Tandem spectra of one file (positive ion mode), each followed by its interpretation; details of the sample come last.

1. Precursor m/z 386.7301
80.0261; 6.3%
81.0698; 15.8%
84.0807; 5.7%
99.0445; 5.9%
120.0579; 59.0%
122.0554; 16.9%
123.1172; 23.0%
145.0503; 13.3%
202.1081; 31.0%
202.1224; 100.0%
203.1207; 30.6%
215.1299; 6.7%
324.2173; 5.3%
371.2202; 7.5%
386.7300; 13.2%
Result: Low-mass fragments fit 123.1172 C9H15+, 99.0445 C5H7O2+, 84.0807 C5H10N+, 81.0698 C6H9+. No formula scored well. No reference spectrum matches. RT = 708 s

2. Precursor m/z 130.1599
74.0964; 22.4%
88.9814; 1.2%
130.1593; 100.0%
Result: The ion is C8H20N+. Estimated probability 0.92. RT = 367 s.
Peaks:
- 74.0964 C4H12N+ (C4H8 lost)
- 130.1593 C8H20N+ (precursor)

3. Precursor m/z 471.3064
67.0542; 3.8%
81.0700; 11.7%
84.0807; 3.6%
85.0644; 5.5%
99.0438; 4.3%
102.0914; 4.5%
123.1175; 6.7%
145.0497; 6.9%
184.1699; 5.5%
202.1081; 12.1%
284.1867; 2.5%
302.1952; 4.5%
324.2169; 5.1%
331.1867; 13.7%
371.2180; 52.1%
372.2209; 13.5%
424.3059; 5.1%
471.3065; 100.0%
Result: Best ion formula, uncertain: C24H43N2O7+. This scan alone may not settle the call. Estimated probability 0.72. RT = 675 s.
Peaks:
- 67.0542 C5H7+
- 81.0700 C6H9+
- 84.0807 C5H10N+
- 85.0644 C5H9O+
- 99.0438 C5H7O2+
- 102.0914 C5H12NO+
- 123.1175 C9H15+
- 145.0497 C6H9O4+
- 184.1699 C11H22NO+
- 202.1081 C9H16NO4+
- 284.1867 C15H26NO4+ (C9H17NO3 lost)
- 302.1952 C15H28NO5+ (C9H15NO2 lost)
- 324.2169 C18H30NO4+ (C6H13NO3 lost)
- 331.1867 C15H27N2O6+ (C9H16O lost)
- 371.2180 C18H31N2O6+ (C6H12O lost)
- 471.3065 C24H43N2O7+ (precursor)

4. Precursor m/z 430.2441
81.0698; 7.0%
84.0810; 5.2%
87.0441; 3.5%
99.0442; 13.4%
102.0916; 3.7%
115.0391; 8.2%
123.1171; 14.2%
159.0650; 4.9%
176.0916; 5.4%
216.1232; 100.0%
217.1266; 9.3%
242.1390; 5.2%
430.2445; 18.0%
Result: Likely COC(=O)CCC(=O)OCCN1C(C)(C)CC(OC(=O)CCC(=O)OC)CC1(C)C (C21H35NO8, [M+H]+). Likely class: Carboxylic acids and derivatives. Estimated probability 0.78. RT = 519 s.
Structure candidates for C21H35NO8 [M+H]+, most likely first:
- COC(=O)CCC(=O)OCCN1C(C)(C)CC(OC(=O)CCC(=O)OC)CC1(C)C: 0.78
- other: 0.22
Peaks:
- 81.0698 C6H9+
- 84.0810 C5H10N+ tetrahydropyridinium (piperidine type)
- 99.0442 C5H7O2+
- 115.0391 C5H7O3+ (*C(=O)CCC(=O)OC)
- 123.1171 C9H15+
- 159.0650 C7H11O4+ (*CCOC(=O)CCC(=O)OC)
- 176.0916 C7H14NO4+
- 216.1232 C10H18NO4+
- 242.1390 C12H20NO4+ (C9H16O4 lost)
- 430.2445 C21H36NO8+ (precursor)

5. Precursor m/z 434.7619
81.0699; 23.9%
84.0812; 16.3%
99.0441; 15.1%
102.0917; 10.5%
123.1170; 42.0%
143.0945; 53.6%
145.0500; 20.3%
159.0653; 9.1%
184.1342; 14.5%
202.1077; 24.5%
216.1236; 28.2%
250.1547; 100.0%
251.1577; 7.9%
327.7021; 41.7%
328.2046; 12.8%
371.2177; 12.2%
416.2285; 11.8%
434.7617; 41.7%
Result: Low-mass fragments fit 123.1170 C9H15+, 102.0917 C5H12NO+, 84.0812 C5H10N+, 81.0699 C6H9+. No formula scored well. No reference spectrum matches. RT = 699 s

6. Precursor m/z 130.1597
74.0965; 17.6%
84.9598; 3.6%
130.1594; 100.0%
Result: The ion is C8H20N+. This scan alone may not settle the call. Estimated probability 0.92. RT = 296 s.
Peaks:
- 74.0965 C4H12N+ (C4H8 lost)
- 130.1594 C8H20N+ (precursor)

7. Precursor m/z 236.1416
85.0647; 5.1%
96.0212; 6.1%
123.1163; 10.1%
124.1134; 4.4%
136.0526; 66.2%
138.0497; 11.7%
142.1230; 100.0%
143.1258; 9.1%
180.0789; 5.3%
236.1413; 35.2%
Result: Low-mass fragments fit 142.1230 C8H16NO+. No formula scored well. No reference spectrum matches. RT = 640 s

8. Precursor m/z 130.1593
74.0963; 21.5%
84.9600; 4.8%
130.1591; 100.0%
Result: The ion is C8H20N+. Estimated probability 0.95. RT = 294 s.
Peaks:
- 74.0963 C4H12N+ (C4H8 lost)
- 130.1591 C8H20N+ (precursor)

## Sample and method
Organism or sample type: Pseudo-nitzschia multistriata
Acquired on: Bruker Daltonics maXis series
Medium: artificial sea water
Material: cell pellet endo-metabolites
Data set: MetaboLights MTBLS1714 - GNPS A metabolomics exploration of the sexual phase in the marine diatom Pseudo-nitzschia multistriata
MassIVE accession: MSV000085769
